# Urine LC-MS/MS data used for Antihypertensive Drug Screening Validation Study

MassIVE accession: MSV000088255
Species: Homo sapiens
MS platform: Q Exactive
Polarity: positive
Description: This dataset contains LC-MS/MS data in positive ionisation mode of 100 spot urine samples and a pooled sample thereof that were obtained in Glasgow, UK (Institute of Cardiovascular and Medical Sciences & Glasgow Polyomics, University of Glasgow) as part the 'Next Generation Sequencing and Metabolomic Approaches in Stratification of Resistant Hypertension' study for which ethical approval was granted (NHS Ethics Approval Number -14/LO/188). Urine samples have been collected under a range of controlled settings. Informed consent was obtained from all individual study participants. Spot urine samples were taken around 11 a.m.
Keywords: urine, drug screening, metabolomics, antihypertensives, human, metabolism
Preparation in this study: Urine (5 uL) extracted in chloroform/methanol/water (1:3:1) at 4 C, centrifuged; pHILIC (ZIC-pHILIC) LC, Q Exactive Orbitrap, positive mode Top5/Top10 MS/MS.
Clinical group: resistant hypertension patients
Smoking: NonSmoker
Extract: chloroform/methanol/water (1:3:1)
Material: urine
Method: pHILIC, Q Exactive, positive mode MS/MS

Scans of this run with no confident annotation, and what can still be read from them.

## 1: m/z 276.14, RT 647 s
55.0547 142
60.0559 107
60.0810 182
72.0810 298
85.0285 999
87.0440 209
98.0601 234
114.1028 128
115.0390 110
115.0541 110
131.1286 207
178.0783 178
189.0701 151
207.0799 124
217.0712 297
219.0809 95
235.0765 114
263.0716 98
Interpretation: Fragments with one fitting formula: 115.0541 C9H7+, 98.0601 C5H8NO+, 72.0810 C4H10N+, 60.0810 C3H10N+, 55.0547 C4H7+.

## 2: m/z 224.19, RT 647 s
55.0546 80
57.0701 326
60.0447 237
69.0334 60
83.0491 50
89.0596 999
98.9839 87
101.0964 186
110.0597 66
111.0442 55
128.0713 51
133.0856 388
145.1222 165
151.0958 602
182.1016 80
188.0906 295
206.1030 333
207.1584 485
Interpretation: Not annotated.

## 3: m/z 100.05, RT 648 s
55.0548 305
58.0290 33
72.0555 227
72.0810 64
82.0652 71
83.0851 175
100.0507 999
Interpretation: Fragments with one fitting formula: 72.0555 C2H6N3+, 58.0290 C2H4NO+.

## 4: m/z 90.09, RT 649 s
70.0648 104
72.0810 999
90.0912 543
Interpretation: Fragments with one fitting formula: 72.0810 C4H10N+.

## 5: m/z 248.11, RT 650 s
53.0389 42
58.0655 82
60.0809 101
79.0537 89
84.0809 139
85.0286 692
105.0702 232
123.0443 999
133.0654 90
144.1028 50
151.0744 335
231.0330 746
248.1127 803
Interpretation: Fragments with one fitting formula: 105.0702 C8H9+, 84.0809 C5H10N+, 79.0537 C6H7+, 60.0809 C3H10N+, 58.0655 C3H8N+.

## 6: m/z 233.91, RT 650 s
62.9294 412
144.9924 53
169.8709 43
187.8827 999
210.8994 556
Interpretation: Likely inorganic or metal-containing ion.

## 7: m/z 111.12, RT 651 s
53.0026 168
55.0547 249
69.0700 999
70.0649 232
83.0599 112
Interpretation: No confident match or formula.

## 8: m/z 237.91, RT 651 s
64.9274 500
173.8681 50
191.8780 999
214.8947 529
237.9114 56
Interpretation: Likely inorganic or metal-containing ion.

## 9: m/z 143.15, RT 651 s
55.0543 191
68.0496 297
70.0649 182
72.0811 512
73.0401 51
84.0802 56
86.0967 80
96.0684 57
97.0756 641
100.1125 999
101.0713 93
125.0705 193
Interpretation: Possibly a dimer of the ion at 72.0811.

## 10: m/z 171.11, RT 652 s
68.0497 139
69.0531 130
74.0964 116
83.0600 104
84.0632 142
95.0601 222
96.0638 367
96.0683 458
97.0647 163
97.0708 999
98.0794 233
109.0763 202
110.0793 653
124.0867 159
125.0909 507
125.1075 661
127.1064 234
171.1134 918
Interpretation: Fragments with one fitting formula: 124.0867 C6H10N3+, 95.0601 C5H7N2+, 74.0964 C4H12N+.

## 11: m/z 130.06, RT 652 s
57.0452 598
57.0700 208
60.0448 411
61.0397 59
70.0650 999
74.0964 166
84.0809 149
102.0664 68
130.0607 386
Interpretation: Fragments with one fitting formula: 102.0664 C3H8N3O+, 60.0448 C2H6NO+, 57.0452 C2H5N2+.

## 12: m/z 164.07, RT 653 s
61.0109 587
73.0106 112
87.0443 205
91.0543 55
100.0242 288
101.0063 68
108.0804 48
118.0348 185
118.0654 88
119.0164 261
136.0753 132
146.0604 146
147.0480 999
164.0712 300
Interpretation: Fragments with one fitting formula: 136.0753 C8H10NO+, 118.0654 C8H8N+, 91.0543 C7H7+, 87.0443 C4H7O2+.

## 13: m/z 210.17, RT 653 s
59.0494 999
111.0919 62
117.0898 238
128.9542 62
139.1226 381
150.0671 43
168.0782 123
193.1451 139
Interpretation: Fragments with one fitting formula: 139.1226 C8H15N2+, 111.0919 C6H11N2+.

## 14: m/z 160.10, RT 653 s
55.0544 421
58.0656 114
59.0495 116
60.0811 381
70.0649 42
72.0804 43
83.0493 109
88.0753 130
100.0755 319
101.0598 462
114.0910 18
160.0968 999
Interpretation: No annotation.

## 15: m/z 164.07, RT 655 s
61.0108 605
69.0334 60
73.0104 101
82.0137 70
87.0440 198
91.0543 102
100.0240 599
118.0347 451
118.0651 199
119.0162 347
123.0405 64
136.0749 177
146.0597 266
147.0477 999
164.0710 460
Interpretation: Fragments with one fitting formula: 118.0651 C8H8N+, 91.0543 C7H7+, 87.0440 C4H7O2+, 69.0334 C4H5O+.
